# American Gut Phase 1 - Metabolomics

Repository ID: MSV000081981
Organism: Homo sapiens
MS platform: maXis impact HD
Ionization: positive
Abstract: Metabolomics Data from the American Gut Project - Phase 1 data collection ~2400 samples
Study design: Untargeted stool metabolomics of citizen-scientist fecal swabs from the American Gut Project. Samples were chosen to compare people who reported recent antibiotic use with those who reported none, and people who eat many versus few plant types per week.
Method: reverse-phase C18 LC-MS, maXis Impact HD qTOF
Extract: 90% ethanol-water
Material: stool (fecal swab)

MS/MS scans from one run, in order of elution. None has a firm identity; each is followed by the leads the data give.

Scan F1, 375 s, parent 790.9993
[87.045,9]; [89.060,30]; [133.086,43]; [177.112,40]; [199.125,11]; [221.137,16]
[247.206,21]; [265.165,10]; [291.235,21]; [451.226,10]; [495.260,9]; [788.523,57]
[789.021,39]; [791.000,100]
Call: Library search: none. No confident formula. Low-mass fragments fit 133.086 C6H13O3+, 89.060 C4H9O2+. Often a marker: 133.086 (polyethylene glycol unit), 89.060 (polyethylene glycol unit); isomers are possible.

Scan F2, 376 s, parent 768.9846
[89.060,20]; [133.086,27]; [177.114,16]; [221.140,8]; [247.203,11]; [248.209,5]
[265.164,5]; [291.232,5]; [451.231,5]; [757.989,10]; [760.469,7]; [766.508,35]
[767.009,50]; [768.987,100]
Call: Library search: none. No confident formula. Low-mass fragments fit 133.086 C6H13O3+, 89.060 C4H9O2+. Often a marker: 133.086 (polyethylene glycol unit), 89.060 (polyethylene glycol unit); isomers are possible.

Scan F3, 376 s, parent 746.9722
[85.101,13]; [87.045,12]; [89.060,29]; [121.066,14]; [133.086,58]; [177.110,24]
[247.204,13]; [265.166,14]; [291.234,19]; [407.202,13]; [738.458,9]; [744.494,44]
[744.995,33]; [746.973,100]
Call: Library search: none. No confident formula. Low-mass fragments fit 133.086 C6H13O3+, 89.060 C4H9O2+, 85.101 C6H13+. Often a marker: 133.086 (polyethylene glycol unit), 89.060 (polyethylene glycol unit); isomers are possible.

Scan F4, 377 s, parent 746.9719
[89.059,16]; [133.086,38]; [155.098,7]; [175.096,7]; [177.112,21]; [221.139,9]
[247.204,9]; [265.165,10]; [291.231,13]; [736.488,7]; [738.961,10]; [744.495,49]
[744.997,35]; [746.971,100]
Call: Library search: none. No confident formula. Low-mass fragments fit 133.086 C6H13O3+, 89.059 C4H9O2+. Often a marker: 133.086 (polyethylene glycol unit), 89.059 (polyethylene glycol unit); isomers are possible.

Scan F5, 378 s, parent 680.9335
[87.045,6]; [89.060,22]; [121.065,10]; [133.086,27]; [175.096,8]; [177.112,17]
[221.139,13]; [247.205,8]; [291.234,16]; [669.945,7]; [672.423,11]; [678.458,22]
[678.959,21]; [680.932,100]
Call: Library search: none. No confident formula. Low-mass fragments fit 133.086 C6H13O3+, 121.065 C8H9O+, 89.060 C4H9O2+. Often a marker: 133.086 (polyethylene glycol unit), 89.060 (polyethylene glycol unit); isomers are possible.

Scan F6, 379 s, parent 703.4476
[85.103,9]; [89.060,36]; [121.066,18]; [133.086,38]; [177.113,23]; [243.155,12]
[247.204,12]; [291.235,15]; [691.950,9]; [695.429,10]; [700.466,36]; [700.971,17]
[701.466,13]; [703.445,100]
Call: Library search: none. No confident formula. Low-mass fragments fit 133.086 C6H13O3+, 89.060 C4H9O2+. Often a marker: 133.086 (polyethylene glycol unit), 89.060 (polyethylene glycol unit); isomers are possible.

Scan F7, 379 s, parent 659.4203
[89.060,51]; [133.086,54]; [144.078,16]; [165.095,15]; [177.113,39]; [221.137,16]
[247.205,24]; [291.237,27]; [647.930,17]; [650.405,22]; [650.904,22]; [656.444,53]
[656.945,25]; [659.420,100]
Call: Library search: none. No confident formula. Low-mass fragments fit 133.086 C6H13O3+, 89.060 C4H9O2+. Often a marker: 133.086 (polyethylene glycol unit), 89.060 (polyethylene glycol unit); isomers are possible.

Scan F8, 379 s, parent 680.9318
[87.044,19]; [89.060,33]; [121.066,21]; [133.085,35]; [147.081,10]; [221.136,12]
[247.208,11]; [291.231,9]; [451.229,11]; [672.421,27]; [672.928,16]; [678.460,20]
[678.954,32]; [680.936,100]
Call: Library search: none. No confident formula. Low-mass fragments fit 133.085 C6H13O3+, 89.060 C4H9O2+, 87.044 C4H7O2+. Often a marker: 133.085 (polyethylene glycol unit), 89.060 (polyethylene glycol unit); isomers are possible.

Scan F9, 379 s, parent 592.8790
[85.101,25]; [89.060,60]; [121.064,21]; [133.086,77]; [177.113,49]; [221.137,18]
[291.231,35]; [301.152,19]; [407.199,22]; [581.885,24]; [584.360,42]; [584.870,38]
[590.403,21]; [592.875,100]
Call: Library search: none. No confident formula. Low-mass fragments fit 89.060 C4H9O2+, 85.101 C6H13+. Often a marker: 89.060 (polyethylene glycol unit); isomers are possible.

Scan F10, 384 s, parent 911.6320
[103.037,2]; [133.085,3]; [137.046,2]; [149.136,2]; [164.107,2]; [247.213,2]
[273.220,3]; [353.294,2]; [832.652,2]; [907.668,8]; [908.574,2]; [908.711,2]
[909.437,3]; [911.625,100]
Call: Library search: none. No confident formula. Low-mass fragments fit 164.107 C10H14NO+, 137.046 C5H5N4O+.

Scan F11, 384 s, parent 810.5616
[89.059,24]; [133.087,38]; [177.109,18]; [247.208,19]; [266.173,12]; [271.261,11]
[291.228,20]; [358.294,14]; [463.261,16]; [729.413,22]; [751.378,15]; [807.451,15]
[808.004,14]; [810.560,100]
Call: Tentative composition C45H81NO9P+. A better scan would help confirm this.

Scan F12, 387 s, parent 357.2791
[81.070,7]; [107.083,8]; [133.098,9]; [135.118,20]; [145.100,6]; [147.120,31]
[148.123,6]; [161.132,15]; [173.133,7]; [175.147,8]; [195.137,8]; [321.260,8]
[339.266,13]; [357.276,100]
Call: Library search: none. No confident formula. Low-mass fragments fit 173.133 C13H17+, 81.070 C6H9+.

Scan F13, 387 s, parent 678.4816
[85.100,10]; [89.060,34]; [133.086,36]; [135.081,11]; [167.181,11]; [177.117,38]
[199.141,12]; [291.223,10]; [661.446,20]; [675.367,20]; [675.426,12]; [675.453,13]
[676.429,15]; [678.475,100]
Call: Ion formula C35H68NO11+; adduct and structure open. A better scan would help confirm this.

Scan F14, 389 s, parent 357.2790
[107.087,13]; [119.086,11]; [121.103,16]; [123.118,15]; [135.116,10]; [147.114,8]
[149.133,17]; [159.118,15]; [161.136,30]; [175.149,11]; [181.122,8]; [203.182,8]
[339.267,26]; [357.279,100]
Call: Ion formula C24H37O2+; adduct and structure open.

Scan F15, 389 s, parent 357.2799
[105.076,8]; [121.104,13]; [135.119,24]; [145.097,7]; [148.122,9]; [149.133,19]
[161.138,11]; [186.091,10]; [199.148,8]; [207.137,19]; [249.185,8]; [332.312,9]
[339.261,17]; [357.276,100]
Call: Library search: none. No confident formula. Low-mass fragments fit 149.133 C11H17+, 145.097 C6H13N2O2+.

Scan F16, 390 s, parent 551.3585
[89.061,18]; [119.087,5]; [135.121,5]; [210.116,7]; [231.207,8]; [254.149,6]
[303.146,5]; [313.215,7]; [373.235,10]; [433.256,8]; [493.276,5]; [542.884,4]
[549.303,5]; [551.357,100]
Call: Tentative composition C31H51O8+. A better scan would help confirm this.

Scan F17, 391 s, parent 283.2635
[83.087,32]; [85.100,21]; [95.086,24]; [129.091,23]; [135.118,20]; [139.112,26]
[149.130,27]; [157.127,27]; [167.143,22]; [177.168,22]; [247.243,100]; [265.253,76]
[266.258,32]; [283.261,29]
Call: Ion formula C18H35O2+; adduct and structure open. A better scan would help confirm this.

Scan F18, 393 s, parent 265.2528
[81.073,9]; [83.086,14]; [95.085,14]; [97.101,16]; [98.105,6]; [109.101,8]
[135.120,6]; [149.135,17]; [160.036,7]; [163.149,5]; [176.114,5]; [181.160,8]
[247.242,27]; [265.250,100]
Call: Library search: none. No confident formula. Precursor loses H2O to 247.242. Low-mass fragments fit 97.101 C7H13+, 95.085 C7H11+, 83.086 C6H11+.

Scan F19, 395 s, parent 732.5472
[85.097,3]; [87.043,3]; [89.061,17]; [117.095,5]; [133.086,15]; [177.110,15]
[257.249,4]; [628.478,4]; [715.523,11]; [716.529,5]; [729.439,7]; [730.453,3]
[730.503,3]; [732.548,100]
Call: Tentative composition C36H78NO13+.

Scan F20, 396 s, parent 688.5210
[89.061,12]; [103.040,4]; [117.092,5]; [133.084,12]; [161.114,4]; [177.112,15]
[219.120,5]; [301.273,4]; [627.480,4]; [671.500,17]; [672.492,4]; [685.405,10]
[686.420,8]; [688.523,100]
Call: C34H74NO12+; most likely C34H70O12 as [M+NH4]+. No structure assigned.

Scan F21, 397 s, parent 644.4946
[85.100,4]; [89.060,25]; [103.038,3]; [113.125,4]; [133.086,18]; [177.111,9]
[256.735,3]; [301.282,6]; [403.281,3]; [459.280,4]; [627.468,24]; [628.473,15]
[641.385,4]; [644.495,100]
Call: [M+NH4]+ of C32H66O11; a weak lead is CCCCCCCCCCCCOCCOCCOCCOCCOCCOCCOCCOCCOCCOCCO or something close to it.
Peak formulas, by exact mass: 85.100 C6H13+; 89.060 C4H9O2+; 103.038 C4H7O3+; 133.086 C6H13O3+; 177.111 C8H17O4+; 459.280 C20H43O11+; 627.468 C32H67O11+; 644.495 precursor
Ranked candidates for C32H66O11 [M+NH4]+: 68% CCCCCCCCCCCCOCCOCCOCCOCCOCCOCCOCCOCCOCCOCCO; 32% other

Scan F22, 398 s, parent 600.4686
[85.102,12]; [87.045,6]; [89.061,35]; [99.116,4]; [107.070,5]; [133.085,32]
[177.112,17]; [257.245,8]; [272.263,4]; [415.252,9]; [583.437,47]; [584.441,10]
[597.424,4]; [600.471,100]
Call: Ion formula C30H66NO10+; adduct and structure open.

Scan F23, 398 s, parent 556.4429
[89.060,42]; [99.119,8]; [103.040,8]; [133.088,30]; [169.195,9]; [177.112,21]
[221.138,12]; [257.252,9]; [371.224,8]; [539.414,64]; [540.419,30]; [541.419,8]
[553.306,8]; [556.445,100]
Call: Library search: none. No confident formula. Low-mass fragments fit 169.195 C12H25+, 89.060 C4H9O2+. Often a marker: 89.060 (polyethylene glycol unit); isomers are possible.

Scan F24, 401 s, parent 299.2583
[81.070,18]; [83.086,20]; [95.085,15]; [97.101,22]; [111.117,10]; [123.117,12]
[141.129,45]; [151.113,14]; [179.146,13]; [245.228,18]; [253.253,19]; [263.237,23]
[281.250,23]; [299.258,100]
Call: C18H35O3+; most likely C18H34O3 as [M+H]+. No structure assigned.
Peak formulas, by exact mass: 81.070 C6H9+; 83.086 C6H11+; 95.085 C7H11+; 97.101 C7H13+; 111.117 C8H15+; 123.117 C9H15+; 151.113 C10H15O+; 253.253 C17H33O+; 263.237 C18H31O+; 299.258 precursor
Ranked candidates for C18H34O3 [M+H]+: 26% 10-Oxooctadecanoic acid, CCCCCCCCC(=O)CCCCCCCCC(=O)O; 5% FA 18:1+1O, CCCCCCCCC1OC1CCCCCCCC(=O)O; 69% other

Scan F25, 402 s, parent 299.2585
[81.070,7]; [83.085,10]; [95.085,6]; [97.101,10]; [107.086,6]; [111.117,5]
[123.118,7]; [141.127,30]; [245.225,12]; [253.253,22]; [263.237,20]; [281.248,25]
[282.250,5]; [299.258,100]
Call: C18H35O3+; most likely C18H34O3 as [M+H]+. No structure assigned.
Peak formulas, by exact mass: 81.070 C6H9+; 83.085 C6H11+; 95.085 C7H11+; 97.101 C7H13+; 107.086 C8H11+; 111.117 C8H15+; 141.127 C9H17O+; 253.253 C17H33O+; 263.237 C18H31O+; 281.248 C18H33O2+; 299.258 precursor
Ranked candidates for C18H34O3 [M+H]+: 26% 10-Oxooctadecanoic acid, CCCCCCCCC(=O)CCCCCCCCC(=O)O; 5% FA 18:1+1O, CCCCCCCCC1OC1CCCCCCCC(=O)O; 69% other

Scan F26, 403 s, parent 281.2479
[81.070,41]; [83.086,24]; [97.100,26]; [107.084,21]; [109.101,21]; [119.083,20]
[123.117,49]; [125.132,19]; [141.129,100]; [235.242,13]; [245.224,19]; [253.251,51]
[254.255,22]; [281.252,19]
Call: Ion formula C18H33O2+; adduct and structure open. A better scan would help confirm this.

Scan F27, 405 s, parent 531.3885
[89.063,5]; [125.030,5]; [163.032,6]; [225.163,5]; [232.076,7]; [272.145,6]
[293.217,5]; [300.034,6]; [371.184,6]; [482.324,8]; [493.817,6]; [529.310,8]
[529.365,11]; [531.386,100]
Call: Tentative composition C27H56NaO8+. Another ion of the same compound would help confirm this.

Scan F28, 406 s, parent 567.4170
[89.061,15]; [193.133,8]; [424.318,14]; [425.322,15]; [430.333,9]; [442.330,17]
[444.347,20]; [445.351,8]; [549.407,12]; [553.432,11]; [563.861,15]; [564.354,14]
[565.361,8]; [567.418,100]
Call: Tentative composition C35H55N2O4+. A better scan would help confirm this.

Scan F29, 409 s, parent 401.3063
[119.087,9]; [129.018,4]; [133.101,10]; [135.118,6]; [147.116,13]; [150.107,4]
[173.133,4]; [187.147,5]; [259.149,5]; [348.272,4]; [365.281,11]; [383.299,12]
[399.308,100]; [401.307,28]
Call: Ion formula C26H41O3+; adduct and structure open. A better scan would help confirm this. Much of the strong signal is not assigned to this ion.
